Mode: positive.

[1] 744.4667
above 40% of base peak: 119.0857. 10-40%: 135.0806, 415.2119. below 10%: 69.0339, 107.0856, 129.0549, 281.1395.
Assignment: Ranked ion formulas (unconfirmed): C40H67NNaO10+ (score 0.42, explains 93%). Low-mass fragments fit 135.0806 C9H11O+, 119.0857 C9H11+. It comes off at 669 s.

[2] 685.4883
above 40% of base peak: 171.1381 [C10H19O2+]. 10-40%: 139.1117 [C9H15O+], 155.1068 [C9H15O2+], 173.1176 [C9H17O3+], 293.2108 [C18H29O3+]. below 10%: 55.0548, 67.0546, 69.0703 [C5H9+], 71.0859 [C5H11+], 81.0703, 83.0494, 93.0700, 95.0493, 97.1015, 99.0806 [C6H11O+], 109.1013 [C8H13+], 149.1324, 211.1335 [C12H19O3+].
Assignment: Best ion formula, uncertain: C38H69O10+. It comes off at 659 s.

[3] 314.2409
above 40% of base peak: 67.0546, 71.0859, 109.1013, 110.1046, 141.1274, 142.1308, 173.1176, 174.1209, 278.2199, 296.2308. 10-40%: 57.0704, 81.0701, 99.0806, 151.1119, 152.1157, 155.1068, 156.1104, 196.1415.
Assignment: Composition C18H33O4+; not identified further. What was isolated is the M+1 isotope of that ion. It comes off at 661 s.

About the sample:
Source given for the study: 818|Bacteroides thetaiotaomicron
Acquired on: Q Exactive
Study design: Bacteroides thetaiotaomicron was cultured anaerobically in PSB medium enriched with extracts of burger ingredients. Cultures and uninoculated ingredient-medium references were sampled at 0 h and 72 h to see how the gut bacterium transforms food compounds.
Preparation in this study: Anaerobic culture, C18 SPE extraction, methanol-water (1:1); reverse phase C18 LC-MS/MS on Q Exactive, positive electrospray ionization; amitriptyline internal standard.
Treatment: Tomato extract
Method: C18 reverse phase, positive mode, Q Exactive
Extract: C18 SPE, methanol-water (1:1)
Medium: PSB
Time: 0 h
Title: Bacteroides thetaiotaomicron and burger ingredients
